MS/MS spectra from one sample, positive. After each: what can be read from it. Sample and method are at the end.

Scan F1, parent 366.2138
70.065 107 [C4H8N+]
110.071 999 [C5H8N3+]
156.077 297 [C6H10N3O2+]
183.151 90
229.155 462 [C11H21N2O3+]
235.118 384 [C11H15N4O2+]
237.119 85
253.129 95 [C11H17N4O3+]
330.193 147 [C17H24N5O2+ (loss of 2 H2O)]
348.205 101
-> Tentatively CCC(C)C(NC(=O)C1CCCN1C(=O)C(N)Cc1cnc[nH]1)C(=O)O or a related isomer (C17H27N5O4, [M+H]+). It comes off at 26 s.
Chance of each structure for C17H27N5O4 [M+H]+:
0.29 CC(C)CC(NC(=O)C1CCCN1C(=O)C(N)Cc1cnc[nH]1)C(=O)O
0.21 CCC(C)C(NC(=O)C1CCCN1C(=O)C(N)Cc1cnc[nH]1)C(=O)O
0.50 none of these

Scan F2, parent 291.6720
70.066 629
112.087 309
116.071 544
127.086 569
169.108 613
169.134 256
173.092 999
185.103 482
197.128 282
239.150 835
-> By mass alone: 70.066 C4H8N+. It comes off at 45 s.

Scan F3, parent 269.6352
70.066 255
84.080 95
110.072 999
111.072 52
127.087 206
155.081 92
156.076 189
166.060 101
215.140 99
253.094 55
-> Unknown. It comes off at 33 s.

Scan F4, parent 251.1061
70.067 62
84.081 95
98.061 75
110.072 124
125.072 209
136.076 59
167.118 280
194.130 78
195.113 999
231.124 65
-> By mass alone: 84.081 C5H10N+. It comes off at 25 s.

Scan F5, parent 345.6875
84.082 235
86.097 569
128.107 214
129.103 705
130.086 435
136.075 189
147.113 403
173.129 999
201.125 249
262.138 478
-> By mass alone: 129.103 C6H13N2O+, 128.107 C7H14NO+, 86.097 C5H12N+. It comes off at 59 s.

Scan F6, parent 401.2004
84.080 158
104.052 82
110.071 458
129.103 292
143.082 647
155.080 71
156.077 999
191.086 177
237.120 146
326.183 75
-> By mass alone: 129.103 C6H13N2O+, 84.080 C5H10N+. It comes off at 32 s.

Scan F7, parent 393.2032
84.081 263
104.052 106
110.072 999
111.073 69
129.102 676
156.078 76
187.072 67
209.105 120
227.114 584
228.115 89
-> Candidate ion formulas, none certain: C19H26N6NaO2+ (score 0.35, explains 86%). By mass alone: 129.102 C6H13N2O+, 84.081 C5H10N+. It comes off at 53 s.

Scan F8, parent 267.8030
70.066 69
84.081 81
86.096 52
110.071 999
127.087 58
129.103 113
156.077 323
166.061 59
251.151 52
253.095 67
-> No annotation. It comes off at 32 s.

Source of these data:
Source given for the study: food metagenome
Acquired on: maXis
Extract: ethanol
Material: food and beverage
Method: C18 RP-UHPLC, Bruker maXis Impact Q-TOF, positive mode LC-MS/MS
Title: Global Foodomics dataset 3500
